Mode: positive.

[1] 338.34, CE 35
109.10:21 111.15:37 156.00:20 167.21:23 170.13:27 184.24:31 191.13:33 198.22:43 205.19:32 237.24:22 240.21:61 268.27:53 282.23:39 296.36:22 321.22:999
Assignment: Composition C22H44NO+; not identified further. A better scan would help confirm this. It comes off at 41.7 min.

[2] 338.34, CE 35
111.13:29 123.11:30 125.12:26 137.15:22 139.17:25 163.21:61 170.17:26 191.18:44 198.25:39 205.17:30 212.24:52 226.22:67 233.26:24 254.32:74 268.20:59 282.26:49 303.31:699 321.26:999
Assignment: Composition C22H44NO+; not identified further. A better scan would help confirm this. It comes off at 41.7 min.

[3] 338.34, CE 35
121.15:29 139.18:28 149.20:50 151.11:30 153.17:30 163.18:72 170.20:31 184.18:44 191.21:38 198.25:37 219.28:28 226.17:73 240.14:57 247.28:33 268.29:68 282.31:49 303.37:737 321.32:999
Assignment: Composition C22H44NO+; not identified further. A better scan would help confirm this. It comes off at 41.8 min.

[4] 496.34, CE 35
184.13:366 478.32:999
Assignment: Best ion formula, uncertain: C24H51NO7P+. A better scan would help confirm this. It comes off at 43.0 min.

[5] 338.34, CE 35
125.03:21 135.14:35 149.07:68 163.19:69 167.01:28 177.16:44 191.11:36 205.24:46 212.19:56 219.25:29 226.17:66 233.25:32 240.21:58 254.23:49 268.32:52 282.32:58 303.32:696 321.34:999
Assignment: Composition C22H44NO+; not identified further. A better scan would help confirm this. It comes off at 41.9 min.

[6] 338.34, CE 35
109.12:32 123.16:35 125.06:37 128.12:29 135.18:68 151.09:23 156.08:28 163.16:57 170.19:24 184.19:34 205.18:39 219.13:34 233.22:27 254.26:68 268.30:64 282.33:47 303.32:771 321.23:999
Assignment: Composition C22H44NO+; not identified further. A better scan would help confirm this. It comes off at 41.7 min.

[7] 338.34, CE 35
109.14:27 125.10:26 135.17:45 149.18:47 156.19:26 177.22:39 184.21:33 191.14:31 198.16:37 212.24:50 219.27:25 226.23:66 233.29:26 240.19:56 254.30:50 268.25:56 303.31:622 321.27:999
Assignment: Composition C22H44NO+; not identified further. A better scan would help confirm this. It comes off at 41.8 min.

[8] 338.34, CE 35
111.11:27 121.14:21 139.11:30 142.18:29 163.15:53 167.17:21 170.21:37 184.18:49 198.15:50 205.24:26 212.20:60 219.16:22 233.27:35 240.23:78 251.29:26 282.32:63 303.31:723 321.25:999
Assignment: Composition C22H44NO+; not identified further. A better scan would help confirm this. It comes off at 41.7 min.

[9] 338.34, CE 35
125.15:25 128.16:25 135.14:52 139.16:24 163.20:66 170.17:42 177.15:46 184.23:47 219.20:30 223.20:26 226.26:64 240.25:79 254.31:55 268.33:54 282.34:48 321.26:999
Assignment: Composition C22H44NO+; not identified further. A better scan would help confirm this. It comes off at 41.9 min.

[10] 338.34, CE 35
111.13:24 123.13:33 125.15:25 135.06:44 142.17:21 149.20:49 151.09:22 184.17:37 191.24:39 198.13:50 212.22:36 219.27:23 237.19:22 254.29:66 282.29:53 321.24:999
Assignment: Composition C22H44NO+; not identified further. A better scan would help confirm this. It comes off at 42.0 min.

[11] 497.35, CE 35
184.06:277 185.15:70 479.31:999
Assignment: Best ion formula, uncertain: C24H51NO7P+. What was isolated is the M+1 isotope of that ion. It comes off at 43.0 min.

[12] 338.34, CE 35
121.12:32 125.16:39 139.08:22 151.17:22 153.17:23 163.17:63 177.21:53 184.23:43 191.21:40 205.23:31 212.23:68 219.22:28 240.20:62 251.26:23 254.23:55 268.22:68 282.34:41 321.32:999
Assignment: Composition C22H44NO+; not identified further. A better scan would help confirm this. It comes off at 41.9 min.

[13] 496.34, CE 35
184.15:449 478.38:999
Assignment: Best ion formula, uncertain: C24H51NO7P+. It comes off at 43.1 min.

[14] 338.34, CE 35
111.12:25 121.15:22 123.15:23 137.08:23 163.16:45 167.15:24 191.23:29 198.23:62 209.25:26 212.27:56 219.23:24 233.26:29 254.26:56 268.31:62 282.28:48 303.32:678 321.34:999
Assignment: Composition C22H44NO+; not identified further. A better scan would help confirm this. It comes off at 42.0 min.

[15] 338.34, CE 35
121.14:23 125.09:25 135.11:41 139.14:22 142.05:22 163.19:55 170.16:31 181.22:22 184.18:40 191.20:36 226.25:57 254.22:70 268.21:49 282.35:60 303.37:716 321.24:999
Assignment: Composition C22H44NO+; not identified further. A better scan would help confirm this. It comes off at 41.8 min.

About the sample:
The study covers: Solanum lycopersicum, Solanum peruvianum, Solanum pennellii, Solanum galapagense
Instrument: LTQ-FT (Thermo Fisher Scientific)
Sample: tissue: fruit; organism: Solanum lycopersicum; cultivar: Micro-Tom
Title: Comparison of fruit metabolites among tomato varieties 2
